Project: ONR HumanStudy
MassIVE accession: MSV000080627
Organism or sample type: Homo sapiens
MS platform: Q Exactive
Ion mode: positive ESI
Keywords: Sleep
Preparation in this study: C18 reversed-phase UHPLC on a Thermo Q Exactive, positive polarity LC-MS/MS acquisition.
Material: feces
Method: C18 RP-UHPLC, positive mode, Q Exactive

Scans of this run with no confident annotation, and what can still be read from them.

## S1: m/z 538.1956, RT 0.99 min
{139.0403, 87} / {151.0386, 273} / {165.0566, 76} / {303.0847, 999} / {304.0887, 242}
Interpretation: Ranked ion formulas (unconfirmed): C25H32NO12+ (96% of fragment height). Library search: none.

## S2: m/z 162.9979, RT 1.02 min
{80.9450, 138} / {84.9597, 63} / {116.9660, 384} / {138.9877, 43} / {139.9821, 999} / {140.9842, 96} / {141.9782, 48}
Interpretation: Likely inorganic or metal-containing ion.

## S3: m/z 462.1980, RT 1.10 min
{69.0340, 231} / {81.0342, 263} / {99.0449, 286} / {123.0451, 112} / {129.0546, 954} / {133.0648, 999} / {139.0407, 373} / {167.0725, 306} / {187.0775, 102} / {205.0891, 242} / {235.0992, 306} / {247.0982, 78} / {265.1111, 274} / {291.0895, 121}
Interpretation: Ion formula probably C20H32NO11+.
Peak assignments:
- m/z 291.0895 C8H19O11+
- m/z 247.0982 C14H15O4+
- m/z 133.0648 C9H9O+
- m/z 129.0546 C6H9O3+
- m/z 123.0451 C7H7O2+
- m/z 99.0449 C5H7O2+
- m/z 81.0342 C5H5O+
- m/z 69.0340 C4H5O+

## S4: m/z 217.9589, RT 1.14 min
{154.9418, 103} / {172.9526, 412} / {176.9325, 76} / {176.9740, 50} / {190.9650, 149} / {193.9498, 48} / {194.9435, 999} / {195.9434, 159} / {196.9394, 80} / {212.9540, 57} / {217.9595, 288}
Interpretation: Likely inorganic or metal-containing ion.

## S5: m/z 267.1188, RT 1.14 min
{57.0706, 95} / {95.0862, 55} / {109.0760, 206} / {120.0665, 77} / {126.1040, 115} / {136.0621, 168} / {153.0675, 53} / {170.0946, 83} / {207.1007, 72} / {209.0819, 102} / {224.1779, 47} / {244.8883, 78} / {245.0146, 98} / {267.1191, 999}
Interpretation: Small ions: 95.0862 C7H11+, 57.0706 C4H9+. No confident formula. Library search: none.

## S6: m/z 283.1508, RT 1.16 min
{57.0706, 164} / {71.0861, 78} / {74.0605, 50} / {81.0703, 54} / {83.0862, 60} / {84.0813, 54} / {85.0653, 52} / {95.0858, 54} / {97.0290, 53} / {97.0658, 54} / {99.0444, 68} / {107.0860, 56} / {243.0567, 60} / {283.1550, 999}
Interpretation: Small ions: 107.0860 C8H11+, 97.0658 C6H9O+, 95.0858 C7H11+, 84.0813 C5H10N+, 83.0862 C6H11+, 81.0703 C6H9+, 74.0605 C3H8NO+, 71.0861 C5H11+, 57.0706 C4H9+. Possible markers: 84.0813 (lysine or pipecolate immonium). Ranked ion formulas (unconfirmed): C10H23N2O7+ (86% of fragment height). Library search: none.

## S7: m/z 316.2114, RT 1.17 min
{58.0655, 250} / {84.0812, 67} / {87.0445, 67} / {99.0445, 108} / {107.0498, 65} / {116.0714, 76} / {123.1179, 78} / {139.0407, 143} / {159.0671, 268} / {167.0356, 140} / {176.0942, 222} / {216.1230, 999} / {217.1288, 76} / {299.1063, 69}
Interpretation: Ranked ion formulas (unconfirmed): C16H30NO5+ (79% of fragment height). If right, neutral C16H29NO5, [M+H]+. Assuming C16H30NO5+: main product ions: 216.1230 C10H18NO4+, 123.1179 C9H15+, 116.0714 C5H10NO2+, 107.0498 C7H7O+, 99.0445 C5H7O2+, 87.0445 C4H7O2+, 84.0812 C5H10N+, 58.0655 C3H8N+. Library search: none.

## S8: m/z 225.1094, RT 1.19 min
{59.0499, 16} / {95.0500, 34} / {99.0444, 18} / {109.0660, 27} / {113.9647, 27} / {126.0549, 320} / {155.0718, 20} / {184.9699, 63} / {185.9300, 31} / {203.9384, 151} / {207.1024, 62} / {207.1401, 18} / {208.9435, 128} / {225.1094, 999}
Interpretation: Ion formula probably C10H18NaO4+. A better scan would help confirm this.
